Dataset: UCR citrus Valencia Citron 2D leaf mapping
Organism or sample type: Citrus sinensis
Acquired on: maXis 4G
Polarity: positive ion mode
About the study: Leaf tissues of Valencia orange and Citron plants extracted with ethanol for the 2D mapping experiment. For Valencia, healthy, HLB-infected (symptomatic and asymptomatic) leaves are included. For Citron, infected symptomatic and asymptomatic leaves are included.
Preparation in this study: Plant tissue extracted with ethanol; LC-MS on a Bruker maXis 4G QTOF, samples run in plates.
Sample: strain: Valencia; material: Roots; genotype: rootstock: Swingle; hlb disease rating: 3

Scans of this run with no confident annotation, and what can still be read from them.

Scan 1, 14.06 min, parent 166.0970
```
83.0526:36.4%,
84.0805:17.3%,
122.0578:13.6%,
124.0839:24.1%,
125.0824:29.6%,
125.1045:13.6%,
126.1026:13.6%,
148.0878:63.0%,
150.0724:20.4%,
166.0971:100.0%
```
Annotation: The ion is C8H12N3O+. A better scan would help confirm this.

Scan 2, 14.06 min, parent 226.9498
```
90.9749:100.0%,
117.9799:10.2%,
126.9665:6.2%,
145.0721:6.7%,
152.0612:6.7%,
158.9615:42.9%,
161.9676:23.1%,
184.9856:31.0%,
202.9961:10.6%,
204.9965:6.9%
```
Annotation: Reads as inorganic or metal-containing ion.

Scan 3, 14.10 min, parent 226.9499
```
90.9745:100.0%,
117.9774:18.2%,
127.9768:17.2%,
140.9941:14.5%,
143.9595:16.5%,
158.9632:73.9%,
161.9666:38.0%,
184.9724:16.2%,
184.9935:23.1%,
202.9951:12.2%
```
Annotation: Reads as inorganic or metal-containing ion. A better scan would help confirm this.

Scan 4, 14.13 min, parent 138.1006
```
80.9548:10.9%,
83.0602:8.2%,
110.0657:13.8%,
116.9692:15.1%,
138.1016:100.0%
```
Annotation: Best ion formula, uncertain: C7H12N3+.

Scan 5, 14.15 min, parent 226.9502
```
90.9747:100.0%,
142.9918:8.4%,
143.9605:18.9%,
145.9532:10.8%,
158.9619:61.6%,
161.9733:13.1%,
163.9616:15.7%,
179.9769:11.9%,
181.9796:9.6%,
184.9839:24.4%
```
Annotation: Reads as inorganic or metal-containing ion.

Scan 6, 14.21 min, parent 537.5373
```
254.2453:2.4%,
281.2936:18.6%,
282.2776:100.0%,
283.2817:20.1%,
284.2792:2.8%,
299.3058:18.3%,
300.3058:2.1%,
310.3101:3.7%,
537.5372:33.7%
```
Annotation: [M+H]+ of C34H68N2O2; a weak lead is N-[2-(hexadecanoylamino)ethyl]hexadecanamide, CCCCCCCCCCCCCCCC(=O)NCCNC(=O)CCCCCCCCCCCCCCC or something close to it.
Chance of each structure for C34H68N2O2 [M+H]+: N-[2-(hexadecanoylamino)ethyl]hexadecanamide, CCCCCCCCCCCCCCCC(=O)NCCNC(=O)CCCCCCCCCCCCCCC: 0.67; not listed: 0.33

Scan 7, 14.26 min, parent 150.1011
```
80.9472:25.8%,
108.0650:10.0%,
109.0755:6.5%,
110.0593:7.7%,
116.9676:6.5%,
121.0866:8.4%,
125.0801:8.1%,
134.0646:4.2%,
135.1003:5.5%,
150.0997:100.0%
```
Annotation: Small ions: 109.0755 C6H9N2+, 108.0650 C3H10NO3+. Formula: undetermined. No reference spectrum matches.

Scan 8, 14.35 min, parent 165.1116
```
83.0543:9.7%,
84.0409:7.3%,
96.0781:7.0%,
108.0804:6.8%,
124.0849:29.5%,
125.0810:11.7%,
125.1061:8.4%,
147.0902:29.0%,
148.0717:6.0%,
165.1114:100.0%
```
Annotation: Small ions: 108.0804 C7H10N+. Formula: undetermined. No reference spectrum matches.
